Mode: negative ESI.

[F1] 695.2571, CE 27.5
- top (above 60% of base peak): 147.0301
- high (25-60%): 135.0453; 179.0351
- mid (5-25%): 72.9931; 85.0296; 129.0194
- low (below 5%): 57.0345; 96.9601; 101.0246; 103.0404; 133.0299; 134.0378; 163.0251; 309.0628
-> Best ion formula, uncertain: C33H43O16-. Confidence 0.81.
Peaks:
57.0345 = C3H5O-
72.9931 = C2HO3-
85.0296 = C4H5O2-
101.0246 = C4H5O3-
129.0194 = C5H5O4-
135.0453 = C8H7O2-
147.0301 = C5H7O5-
179.0351 = C9H7O4-
309.0628 = C14H13O8-

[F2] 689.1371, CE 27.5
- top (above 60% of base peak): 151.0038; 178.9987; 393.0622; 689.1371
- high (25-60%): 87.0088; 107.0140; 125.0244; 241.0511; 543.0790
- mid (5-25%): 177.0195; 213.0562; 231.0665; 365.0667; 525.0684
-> Mass differences fit C6H10O4 to 543.0790. Formula candidates: C31H29O18- 0.69. Top candidate: [M-H]- of C31H30O18. Assuming C31H29O18-: peaks explained: 543.0790 C25H19O14-, 525.0684 C25H17O13-, 393.0622 C21H13O8-, 365.0667 C20H13O7-, 241.0511 C14H9O4-, 231.0665 C13H11O4-, 213.0562 C13H9O3-, 177.0195 C9H5O4-, 125.0244 C6H5O3-, 87.0088 C3H3O3-.

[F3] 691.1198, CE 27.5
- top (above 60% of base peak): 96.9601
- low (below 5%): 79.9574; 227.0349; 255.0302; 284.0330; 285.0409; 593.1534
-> Formula candidates: C27H31O19S- 0.64. Top candidate: [M-H]- of C27H32O19S.

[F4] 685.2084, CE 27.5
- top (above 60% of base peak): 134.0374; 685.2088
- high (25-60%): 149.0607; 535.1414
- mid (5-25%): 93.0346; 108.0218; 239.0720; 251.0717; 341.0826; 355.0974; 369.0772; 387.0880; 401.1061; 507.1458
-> By mass alone: 93.0346 C6H5O-. Formula candidates: C29H37N2O17- 0.09.

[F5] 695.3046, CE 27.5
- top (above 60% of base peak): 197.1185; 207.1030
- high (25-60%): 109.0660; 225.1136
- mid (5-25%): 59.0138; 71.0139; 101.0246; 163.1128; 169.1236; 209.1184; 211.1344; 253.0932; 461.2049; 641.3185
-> By mass alone: 169.1236 C10H17O2-, 163.1128 C11H15O-, 109.0660 C7H9O-, 101.0246 C4H5O3-, 71.0139 C3H3O2-, 59.0138 C2H3O2-.

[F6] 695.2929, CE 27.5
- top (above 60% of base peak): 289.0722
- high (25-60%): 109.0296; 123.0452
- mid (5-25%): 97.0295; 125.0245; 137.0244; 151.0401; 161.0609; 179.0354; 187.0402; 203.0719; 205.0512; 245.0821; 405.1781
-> Formula candidates: C34H47O15- 0.77. Top candidate: [M-H]- of C34H48O15. Assuming C34H47O15-: main product ions: 405.1781 C18H29O10-, 289.0722 C15H13O6-, 245.0821 C14H13O4-, 205.0512 C11H9O4-, 203.0719 C12H11O3-, 187.0402 C11H7O3-, 179.0354 C9H7O4-, 161.0609 C10H9O2-, 151.0401 C8H7O3-, 137.0244 C7H5O3-, 125.0245 C6H5O3-, 123.0452 C7H7O2-, 109.0296 C6H5O2-, 97.0295 C5H5O2-.

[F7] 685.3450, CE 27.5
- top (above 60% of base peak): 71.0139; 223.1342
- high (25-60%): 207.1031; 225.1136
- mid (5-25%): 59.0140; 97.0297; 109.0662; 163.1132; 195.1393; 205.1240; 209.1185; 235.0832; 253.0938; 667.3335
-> Best ion formula, uncertain: C34H53O14-. Confidence 0.81.
Peaks:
59.0140 = C2H3O2-
71.0139 = C3H3O2-
97.0297 = C5H5O2-
109.0662 = C7H9O-
163.1132 = C11H15O-
195.1393 = C12H19O2-
205.1240 = C13H17O2-
207.1031 = C12H15O3-
209.1185 = C12H17O3-
223.1342 = C13H19O3-
225.1136 = C12H17O4-
235.0832 = C9H15O7-
253.0938 = C9H17O8-
667.3335 = C34H51O13- (loss of H2O)

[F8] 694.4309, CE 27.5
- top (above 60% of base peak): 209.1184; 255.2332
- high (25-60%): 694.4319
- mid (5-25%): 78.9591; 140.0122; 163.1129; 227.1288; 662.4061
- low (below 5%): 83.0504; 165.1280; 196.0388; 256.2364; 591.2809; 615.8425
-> A weak lead: PE 29:1;O3, C34H66NO11P, [M-H]-. Confidence 0.70.
Peaks:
78.9591 = O3P-
83.0504 = C5H7O-
140.0122 = C2H7NO4P-
163.1129 = C11H15O-
209.1184 = C12H17O3-
227.1288 = C12H19O4-
255.2332 = C16H31O2-
662.4061 = C33H61NO10P- (loss of CH4O)
694.4319 = precursor

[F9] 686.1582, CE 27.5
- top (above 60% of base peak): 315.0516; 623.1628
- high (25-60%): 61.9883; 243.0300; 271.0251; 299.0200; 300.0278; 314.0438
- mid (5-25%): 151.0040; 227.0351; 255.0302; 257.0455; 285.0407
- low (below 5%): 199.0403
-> Formula candidates: C28H32NO19- 0.86. Assuming C28H32NO19-: fragment formulas: 315.0516 C16H11O7-, 285.0407 C15H9O6-, 257.0455 C14H9O5-, 243.0300 C13H7O5-, 227.0351 C13H7O4-, 199.0403 C12H7O3-.

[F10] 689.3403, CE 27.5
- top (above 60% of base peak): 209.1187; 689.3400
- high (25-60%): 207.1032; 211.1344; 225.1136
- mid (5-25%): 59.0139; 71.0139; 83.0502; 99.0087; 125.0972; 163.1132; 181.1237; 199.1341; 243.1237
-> A weak lead: MGDG 24:4;O5, C33H54O15, [M-H]-. Confidence 0.73.
Peaks:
59.0139 = C2H3O2-
71.0139 = C3H3O2-
83.0502 = C5H7O-
99.0087 = C4H3O3-
125.0972 = C8H13O-
163.1132 = C11H15O-
181.1237 = C11H17O2-
199.1341 = C11H19O3-
207.1032 = C12H15O3-
209.1187 = C12H17O3-
211.1344 = C12H19O3-
225.1136 = C12H17O4-
243.1237 = C12H19O5-
689.3400 = precursor

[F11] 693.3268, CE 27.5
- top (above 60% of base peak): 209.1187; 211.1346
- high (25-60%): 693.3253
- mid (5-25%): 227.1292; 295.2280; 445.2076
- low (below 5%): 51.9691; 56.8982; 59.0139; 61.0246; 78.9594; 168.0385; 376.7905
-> Formula candidates: C39H49O11- 0.72. Top candidate: [M-H]- of C39H50O11. Assuming C39H49O11-: peaks explained: 445.2076 C21H33O10-, 295.2280 C18H31O3-, 227.1292 C12H19O4-, 211.1346 C12H19O3-, 209.1187 C12H17O3-, 59.0139 C2H3O2-.

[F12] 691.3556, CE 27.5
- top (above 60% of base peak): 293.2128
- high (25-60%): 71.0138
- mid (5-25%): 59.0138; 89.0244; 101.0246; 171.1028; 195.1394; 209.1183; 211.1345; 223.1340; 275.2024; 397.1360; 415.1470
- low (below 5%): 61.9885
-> Best ion formula, uncertain: C33H55O15-. Confidence 0.80.
Peaks:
59.0138 = C2H3O2-
71.0138 = C3H3O2-
89.0244 = C3H5O3-
101.0246 = C4H5O3-
171.1028 = C9H15O3-
195.1394 = C12H19O2-
209.1183 = C12H17O3-
211.1345 = C12H19O3-
223.1340 = C13H19O3-
275.2024 = C18H27O2-
293.2128 = C18H29O3-
397.1360 = C15H25O12-
415.1470 = C15H27O13-

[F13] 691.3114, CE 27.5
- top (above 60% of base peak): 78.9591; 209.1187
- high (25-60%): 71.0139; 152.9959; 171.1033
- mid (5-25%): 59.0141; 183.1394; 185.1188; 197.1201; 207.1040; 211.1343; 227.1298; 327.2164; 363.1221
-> By mass alone: 171.1033 C9H15O3-, 71.0139 C3H3O2-, 59.0141 C2H3O2-.

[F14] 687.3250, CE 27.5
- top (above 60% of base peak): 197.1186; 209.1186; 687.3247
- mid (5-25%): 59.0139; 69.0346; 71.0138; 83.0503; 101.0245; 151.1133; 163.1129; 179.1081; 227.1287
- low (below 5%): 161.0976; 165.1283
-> C33H51O15-; most likely C33H52O15 as [M-H]-. No structure assigned. Confidence 0.86.
Peaks:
59.0139 = C2H3O2-
69.0346 = C4H5O-
71.0138 = C3H3O2-
83.0503 = C5H7O-
101.0245 = C4H5O3-
151.1133 = C10H15O-
161.0976 = C11H13O-
163.1129 = C11H15O-
165.1283 = C11H17O-
179.1081 = C11H15O2-
197.1186 = C11H17O3-
209.1186 = C12H17O3-
227.1287 = C12H19O4-
687.3247 = precursor

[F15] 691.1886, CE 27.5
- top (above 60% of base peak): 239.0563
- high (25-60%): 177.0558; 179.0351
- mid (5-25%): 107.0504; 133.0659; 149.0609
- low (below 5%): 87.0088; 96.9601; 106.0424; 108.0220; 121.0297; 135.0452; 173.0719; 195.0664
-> Formula candidates: C32H35O17- 0.90. Top candidate: [M-H]- of C32H36O17. Assuming C32H35O17-: fragment formulas: 239.0563 C11H11O6-, 179.0351 C9H7O4-, 177.0558 C10H9O3-, 149.0609 C9H9O2-, 133.0659 C9H9O-, 107.0504 C7H7O-, 87.0088 C3H3O3-.

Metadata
Species named by the depositors: Cercis glabra
MS platform: Q Exactive
Study: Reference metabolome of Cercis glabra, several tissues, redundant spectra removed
